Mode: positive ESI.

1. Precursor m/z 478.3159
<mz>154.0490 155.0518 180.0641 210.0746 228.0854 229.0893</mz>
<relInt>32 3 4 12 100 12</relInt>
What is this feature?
Formula candidates: C24H48NO6S+ (93% of fragment height). Elutes at 5.8 min.

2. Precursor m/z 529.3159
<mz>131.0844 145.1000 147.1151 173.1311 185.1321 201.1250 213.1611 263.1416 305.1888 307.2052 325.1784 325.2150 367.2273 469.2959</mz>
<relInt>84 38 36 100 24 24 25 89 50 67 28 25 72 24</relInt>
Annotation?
Ion formula probably C31H45O7+. Confidence 0.53. Elutes at 7.0 min.
Peaks:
  325.2150: C22H29O2+
  325.1784: C21H25O3+
  307.2052: C22H27O+
  305.1888: C22H25O+
  263.1416: C19H19O+
  201.1250: C14H17O+
  185.1321: C14H17+
  173.1311: C13H17+
  147.1151: C11H15+
  145.1000: C11H13+
  131.0844: C10H11+

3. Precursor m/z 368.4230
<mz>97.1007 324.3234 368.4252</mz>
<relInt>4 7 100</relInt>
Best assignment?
Ion formula probably C25H54N+. A better scan would help confirm this. Elutes at 10.9 min.

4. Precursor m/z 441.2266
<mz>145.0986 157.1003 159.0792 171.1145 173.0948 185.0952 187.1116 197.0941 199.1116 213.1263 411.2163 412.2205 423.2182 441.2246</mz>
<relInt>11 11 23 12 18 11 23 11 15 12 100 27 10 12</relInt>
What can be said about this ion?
Formula candidates: C23H35N2NaO3P+ (92% of fragment height). Losses from the precursor: CH2O to 411.2163. Small ions: 157.1003 C12H13+. Elutes at 6.0 min.

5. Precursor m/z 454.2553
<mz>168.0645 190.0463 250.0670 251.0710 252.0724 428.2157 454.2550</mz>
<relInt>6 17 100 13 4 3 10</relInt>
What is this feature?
Formula candidates: C18H42NNaO8P+ (83% of fragment height). Assuming C18H42NNaO8P+: fragments: 250.0670 C5H17NO8P+, 168.0645 C8H10NO3+. Elutes at 5.8 min.

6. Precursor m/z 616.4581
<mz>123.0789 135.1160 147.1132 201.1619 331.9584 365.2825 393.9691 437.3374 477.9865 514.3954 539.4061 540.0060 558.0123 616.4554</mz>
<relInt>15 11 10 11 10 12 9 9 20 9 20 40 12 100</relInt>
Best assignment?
Small ions: 135.1160 C10H15+. Elutes at 7.5 min.

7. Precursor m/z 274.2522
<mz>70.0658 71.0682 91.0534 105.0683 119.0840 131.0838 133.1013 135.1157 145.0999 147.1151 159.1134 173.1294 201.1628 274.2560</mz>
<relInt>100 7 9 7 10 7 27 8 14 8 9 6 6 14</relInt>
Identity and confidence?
Ion formula probably C19H32N+. Elutes at 6.0 min.

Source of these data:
Source given for the study: food metagenome
Acquired on: maXis
Setting: solid material, frozen
Material: Kumquat_peel
Extract: ethanol-water (19:1)
Food category: food_source_plant
Method: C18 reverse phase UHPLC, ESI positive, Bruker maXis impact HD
Title: GFOP - Food - Beverage - Data set 1
MassIVE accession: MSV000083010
